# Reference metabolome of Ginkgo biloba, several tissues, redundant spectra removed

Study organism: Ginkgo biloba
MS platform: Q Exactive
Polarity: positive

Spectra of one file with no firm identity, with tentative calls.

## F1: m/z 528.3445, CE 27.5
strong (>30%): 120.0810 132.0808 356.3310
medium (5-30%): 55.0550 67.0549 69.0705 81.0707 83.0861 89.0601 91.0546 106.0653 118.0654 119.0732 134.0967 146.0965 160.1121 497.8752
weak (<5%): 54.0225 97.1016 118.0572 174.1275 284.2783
Low-mass fragments fit 160.1121 C11H14N+, 146.0965 C10H12N+, 134.0967 C9H12N+, 132.0808 C9H10N+, 120.0810 C8H10N+, 118.0654 C8H8N+, 106.0653 C7H8N+, 91.0546 C7H7+, 89.0601 C4H9O2+, 83.0861 C6H11+. Formula candidates: C28H51NO6P+, score 0.37. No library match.

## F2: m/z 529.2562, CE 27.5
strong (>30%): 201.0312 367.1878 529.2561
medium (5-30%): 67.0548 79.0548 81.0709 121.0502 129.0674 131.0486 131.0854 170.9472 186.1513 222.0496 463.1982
Low-mass fragments fit 131.0854 C10H11+, 121.0502 C4H9O4+, 79.0548 C6H7+, 67.0548 C5H7+. Formula candidates: C31H38NaO6+, score 0.26. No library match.

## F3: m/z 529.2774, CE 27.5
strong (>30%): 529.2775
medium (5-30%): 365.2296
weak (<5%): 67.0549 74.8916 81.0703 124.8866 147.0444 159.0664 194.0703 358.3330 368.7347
Tentative composition C28H42NaO8+.
Peak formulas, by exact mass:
  529.2775: C28H42NaO8+ precursor
  365.2296: C19H34NaO5+
  194.0703: C12H11NaO+•
  147.0444: C9H7O2+
  81.0703: C6H9+
  67.0549: C5H7+

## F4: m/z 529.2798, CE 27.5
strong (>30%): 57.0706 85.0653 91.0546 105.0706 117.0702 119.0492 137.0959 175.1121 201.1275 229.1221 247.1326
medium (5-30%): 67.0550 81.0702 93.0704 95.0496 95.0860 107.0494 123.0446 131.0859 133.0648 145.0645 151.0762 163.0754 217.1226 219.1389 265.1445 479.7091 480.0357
Tentative composition C30H41O8+.
Peak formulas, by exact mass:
  265.1445: C15H21O4+
  247.1326: C15H19O3+
  229.1221: C15H17O2+
  219.1389: C14H19O2+
  217.1226: C14H17O2+
  201.1275: C14H17O+
  175.1121: C12H15O+
  163.0754: C10H11O2+
  151.0762: C9H11O2+
  145.0645: C10H9O+
  137.0959: C9H13O+
  133.0648: C9H9O+
  131.0859: C10H11+
  123.0446: C7H7O2+
  119.0492: C8H7O+
  117.0702: C9H9+
  107.0494: C7H7O+
  105.0706: C8H9+
  95.0860: C7H11+
  95.0496: C6H7O+
  93.0704: C7H9+
  91.0546: C7H7+
  85.0653: C5H9O+
  81.0702: C6H9+
  67.0550: C5H7+
  57.0706: C4H9+

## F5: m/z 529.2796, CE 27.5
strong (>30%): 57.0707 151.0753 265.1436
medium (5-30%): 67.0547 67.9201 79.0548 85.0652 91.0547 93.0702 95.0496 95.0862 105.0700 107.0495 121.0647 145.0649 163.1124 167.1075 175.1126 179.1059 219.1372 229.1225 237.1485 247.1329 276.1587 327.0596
Tentative composition C30H41O8+.
Peak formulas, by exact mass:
  265.1436: C15H21O4+
  247.1329: C15H19O3+
  237.1485: C14H21O3+
  229.1225: C15H17O2+
  179.1059: C11H15O2+
  175.1126: C12H15O+
  167.1075: C10H15O2+
  163.1124: C11H15O+
  151.0753: C9H11O2+
  145.0649: C10H9O+
  121.0647: C8H9O+
  107.0495: C7H7O+
  105.0700: C8H9+
  95.0862: C7H11+
  95.0496: C6H7O+
  93.0702: C7H9+
  91.0547: C7H7+
  85.0652: C5H9O+
  79.0548: C6H7+
  67.0547: C5H7+
  57.0707: C4H9+

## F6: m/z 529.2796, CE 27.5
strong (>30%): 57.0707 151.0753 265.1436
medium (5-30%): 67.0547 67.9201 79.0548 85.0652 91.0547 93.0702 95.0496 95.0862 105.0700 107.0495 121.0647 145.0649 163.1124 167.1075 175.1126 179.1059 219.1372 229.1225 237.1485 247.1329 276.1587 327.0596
Tentative composition C30H41O8+.
Peak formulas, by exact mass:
  265.1436: C15H21O4+
  247.1329: C15H19O3+
  237.1485: C14H21O3+
  229.1225: C15H17O2+
  179.1059: C11H15O2+
  175.1126: C12H15O+
  167.1075: C10H15O2+
  163.1124: C11H15O+
  151.0753: C9H11O2+
  145.0649: C10H9O+
  121.0647: C8H9O+
  107.0495: C7H7O+
  105.0700: C8H9+
  95.0862: C7H11+
  95.0496: C6H7O+
  93.0702: C7H9+
  91.0547: C7H7+
  85.0652: C5H9O+
  79.0548: C6H7+
  67.0547: C5H7+
  57.0707: C4H9+

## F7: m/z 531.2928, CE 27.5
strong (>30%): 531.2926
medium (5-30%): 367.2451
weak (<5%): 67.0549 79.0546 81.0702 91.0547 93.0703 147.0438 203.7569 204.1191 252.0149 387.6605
Tentative composition C28H44NaO8+.
Peak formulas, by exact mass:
  531.2926: C28H44NaO8+ precursor
  367.2451: C19H36NaO5+
  147.0438: C9H7O2+
  93.0703: C7H9+
  91.0547: C7H7+
  81.0702: C6H9+
  79.0546: C6H7+
  67.0549: C5H7+

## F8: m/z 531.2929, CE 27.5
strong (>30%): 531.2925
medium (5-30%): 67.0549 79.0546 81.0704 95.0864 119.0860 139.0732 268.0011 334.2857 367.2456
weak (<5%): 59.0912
Tentative composition C28H44NaO8+.
Peak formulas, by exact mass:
  531.2925: C28H44NaO8+ precursor
  367.2456: C19H36NaO5+
  139.0732: C6H12NaO2+
  119.0860: C9H11+
  95.0864: C7H11+
  81.0704: C6H9+
  79.0546: C6H7+
  67.0549: C5H7+

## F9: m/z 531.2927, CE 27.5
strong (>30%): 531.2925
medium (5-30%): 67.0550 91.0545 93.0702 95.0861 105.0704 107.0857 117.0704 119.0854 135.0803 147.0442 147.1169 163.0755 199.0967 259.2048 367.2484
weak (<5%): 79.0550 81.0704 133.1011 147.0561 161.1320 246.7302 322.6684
Low-mass fragments fit 147.1169 C11H15+, 135.0803 C9H11O+, 133.1011 C10H13+, 119.0854 C9H11+, 117.0704 C9H9+, 107.0857 C8H11+, 105.0704 C8H9+, 95.0861 C7H11+, 93.0702 C7H9+, 91.0545 C7H7+, 81.0704 C6H9+. No formula scored well. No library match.

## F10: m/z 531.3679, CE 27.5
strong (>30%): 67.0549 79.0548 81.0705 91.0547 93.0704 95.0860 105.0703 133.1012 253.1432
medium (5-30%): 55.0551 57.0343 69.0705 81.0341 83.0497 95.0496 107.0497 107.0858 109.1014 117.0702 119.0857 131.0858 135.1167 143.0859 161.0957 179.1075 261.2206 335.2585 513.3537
C32H51O6+; most likely C32H50O6 as [M+H]+. No structure assigned.
Peak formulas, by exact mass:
  335.2585: C21H35O3+
  253.1432: C14H21O4+
  179.1075: C11H15O2+
  161.0957: C11H13O+
  143.0859: C11H11+
  135.1167: C10H15+
  133.1012: C10H13+
  131.0858: C10H11+
  119.0857: C9H11+
  117.0702: C9H9+
  109.1014: C8H13+
  107.0858: C8H11+
  107.0497: C7H7O+
  105.0703: C8H9+
  95.0860: C7H11+
  95.0496: C6H7O+
  93.0704: C7H9+
  91.0547: C7H7+
  83.0497: C5H7O+
  81.0705: C6H9+
  81.0341: C5H5O+
  79.0548: C6H7+
  69.0705: C5H9+
  67.0549: C5H7+
  57.0343: C3H5O+
  55.0551: C4H7+

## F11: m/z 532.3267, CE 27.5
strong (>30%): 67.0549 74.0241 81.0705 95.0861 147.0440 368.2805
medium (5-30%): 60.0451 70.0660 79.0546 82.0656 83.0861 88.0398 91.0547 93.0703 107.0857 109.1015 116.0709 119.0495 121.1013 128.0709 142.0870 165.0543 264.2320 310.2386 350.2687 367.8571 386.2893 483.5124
Tentative composition C30H46NO7+.
Peak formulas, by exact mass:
  386.2893: C21H40NO5+
  368.2805: C21H38NO4+
  350.2687: C21H36NO3+
  310.2386: C18H32NO3+
  264.2320: C17H30NO+
  165.0543: C9H9O3+
  147.0440: C9H7O2+
  121.1013: C9H13+
  119.0495: C8H7O+
  109.1015: C8H13+
  107.0857: C8H11+
  95.0861: C7H11+
  93.0703: C7H9+
  91.0547: C7H7+
  83.0861: C6H11+
  81.0705: C6H9+
  79.0546: C6H7+
  67.0549: C5H7+

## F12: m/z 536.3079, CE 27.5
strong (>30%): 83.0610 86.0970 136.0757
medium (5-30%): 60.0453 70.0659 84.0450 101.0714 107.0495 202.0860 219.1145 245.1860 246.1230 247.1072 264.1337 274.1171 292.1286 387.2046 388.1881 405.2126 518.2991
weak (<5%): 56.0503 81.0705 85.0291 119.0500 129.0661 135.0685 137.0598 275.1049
C26H42N5O7+; most likely C26H41N5O7 as [M+H]+. No structure assigned.
Peak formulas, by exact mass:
  518.2991: C26H40N5O6+ (loss of H2O)
  405.2126: C20H29N4O5+
  388.1881: C20H26N3O5+
  292.1286: C14H18N3O4+
  264.1337: C13H18N3O3+
  247.1072: C13H15N2O3+
  246.1230: C13H16N3O2+
  245.1860: C12H25N2O3+
  202.0860: C12H12NO2+
  136.0757: C8H10NO+
  119.0500: C8H7O+
  107.0495: C7H7O+
  101.0714: C4H9N2O+
  86.0970: C5H12N+
  84.0450: C4H6NO+
  83.0610: C4H7N2+
  70.0659: C4H8N+
  60.0453: C2H6NO+

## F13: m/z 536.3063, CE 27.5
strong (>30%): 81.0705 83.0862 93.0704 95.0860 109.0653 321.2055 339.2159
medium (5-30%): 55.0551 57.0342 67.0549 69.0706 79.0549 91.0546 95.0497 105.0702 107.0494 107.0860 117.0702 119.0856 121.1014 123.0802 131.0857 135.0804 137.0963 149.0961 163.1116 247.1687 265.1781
C25H46NO11+; most likely C25H42O11 as [M+NH4]+. No structure assigned.
Peak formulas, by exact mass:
  339.2159: C19H31O5+
  247.1687: C16H23O2+
  163.1116: C11H15O+
  149.0961: C10H13O+
  137.0963: C9H13O+
  135.0804: C9H11O+
  131.0857: C10H11+
  123.0802: C8H11O+
  121.1014: C9H13+
  119.0856: C9H11+
  117.0702: C9H9+
  109.0653: C7H9O+
  107.0860: C8H11+
  107.0494: C7H7O+
  105.0702: C8H9+
  95.0860: C7H11+
  95.0497: C6H7O+
  93.0704: C7H9+
  91.0546: C7H7+
  83.0862: C6H11+
  81.0705: C6H9+
  79.0549: C6H7+
  69.0706: C5H9+
  67.0549: C5H7+
  57.0342: C3H5O+
  55.0551: C4H7+

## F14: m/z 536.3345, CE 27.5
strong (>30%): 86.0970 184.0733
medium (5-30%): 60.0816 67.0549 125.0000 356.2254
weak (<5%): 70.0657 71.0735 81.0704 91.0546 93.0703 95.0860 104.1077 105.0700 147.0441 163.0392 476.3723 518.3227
C26H51NO8P+; most likely C26H50NO8P as [M+H]+. No structure assigned.
Peak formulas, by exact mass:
  184.0733: C5H15NO4P+
  163.0392: C9H7O3+
  125.0000: C2H6O4P+
  95.0860: C7H11+
  86.0970: C5H12N+
  81.0704: C6H9+
  67.0549: C5H7+
  60.0816: C3H10N+

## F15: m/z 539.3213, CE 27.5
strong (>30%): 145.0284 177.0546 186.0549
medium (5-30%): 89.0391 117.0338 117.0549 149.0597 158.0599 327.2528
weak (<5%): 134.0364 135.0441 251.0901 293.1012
Tentative composition C29H47O9+.
Peak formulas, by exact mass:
  327.2528: C19H35O4+
  177.0546: C10H9O3+
  149.0597: C9H9O2+
  145.0284: C9H5O2+
  117.0549: C5H9O3+
  117.0338: C8H5O+
  89.0391: C7H5+
